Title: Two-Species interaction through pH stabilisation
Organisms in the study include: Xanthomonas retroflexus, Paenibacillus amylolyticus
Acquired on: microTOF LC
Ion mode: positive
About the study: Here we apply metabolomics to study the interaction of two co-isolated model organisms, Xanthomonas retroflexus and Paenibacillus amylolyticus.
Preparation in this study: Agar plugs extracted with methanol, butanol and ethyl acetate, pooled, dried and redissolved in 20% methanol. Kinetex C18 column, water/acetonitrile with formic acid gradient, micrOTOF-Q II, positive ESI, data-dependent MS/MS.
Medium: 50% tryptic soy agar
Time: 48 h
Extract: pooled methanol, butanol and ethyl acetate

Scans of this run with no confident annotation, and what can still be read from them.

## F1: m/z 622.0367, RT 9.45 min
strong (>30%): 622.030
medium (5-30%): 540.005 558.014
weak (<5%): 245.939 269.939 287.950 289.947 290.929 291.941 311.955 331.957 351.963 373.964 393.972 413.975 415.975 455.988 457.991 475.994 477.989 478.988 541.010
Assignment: Reads as inorganic or metal-containing ion. A better scan would help confirm this.

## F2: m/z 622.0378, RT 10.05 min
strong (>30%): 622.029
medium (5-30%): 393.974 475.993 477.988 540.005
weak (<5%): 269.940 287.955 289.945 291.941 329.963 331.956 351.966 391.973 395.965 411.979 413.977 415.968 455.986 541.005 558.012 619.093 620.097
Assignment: Reads as inorganic or metal-containing ion. A better scan would help confirm this.

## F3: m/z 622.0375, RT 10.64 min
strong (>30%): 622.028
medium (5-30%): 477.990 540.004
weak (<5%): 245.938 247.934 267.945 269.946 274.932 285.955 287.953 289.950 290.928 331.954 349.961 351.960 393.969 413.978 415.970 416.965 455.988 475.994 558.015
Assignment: Reads as inorganic or metal-containing ion. A better scan would help confirm this.

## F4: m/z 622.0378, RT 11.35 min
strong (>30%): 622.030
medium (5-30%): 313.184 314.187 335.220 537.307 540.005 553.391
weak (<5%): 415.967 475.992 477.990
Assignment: Reads as inorganic or metal-containing ion. A better scan would help confirm this.

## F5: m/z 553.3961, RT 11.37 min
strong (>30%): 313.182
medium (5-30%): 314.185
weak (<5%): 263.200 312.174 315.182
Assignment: Ion formula probably C30H58NaO5S+. A better scan would help confirm this.
Possible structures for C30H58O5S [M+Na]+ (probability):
  Didodecyl 3,3'-sulphinylbispropionate, CCCCCCCCCCCCOC(=O)CC[S+]([O-])CCC(=O)OCCCCCCCCCCCC, p=0.24
  none of these, p=0.76

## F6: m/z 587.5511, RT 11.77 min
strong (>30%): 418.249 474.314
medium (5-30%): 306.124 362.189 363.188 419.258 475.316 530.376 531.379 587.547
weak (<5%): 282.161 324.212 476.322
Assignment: Ion formula C36H72N2NaO2+; adduct and structure open. Another ion of the same compound would help confirm this. Much of the strong signal is not assigned to this ion.

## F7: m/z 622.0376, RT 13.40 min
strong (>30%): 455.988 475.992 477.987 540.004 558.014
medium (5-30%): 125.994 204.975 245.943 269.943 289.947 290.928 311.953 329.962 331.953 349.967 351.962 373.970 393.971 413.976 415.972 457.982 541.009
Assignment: Reads as inorganic or metal-containing ion. A better scan would help confirm this.

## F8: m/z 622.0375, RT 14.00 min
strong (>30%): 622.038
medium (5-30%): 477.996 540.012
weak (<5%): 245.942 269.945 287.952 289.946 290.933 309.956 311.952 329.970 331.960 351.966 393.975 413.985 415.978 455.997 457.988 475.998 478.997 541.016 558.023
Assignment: Reads as inorganic or metal-containing ion.
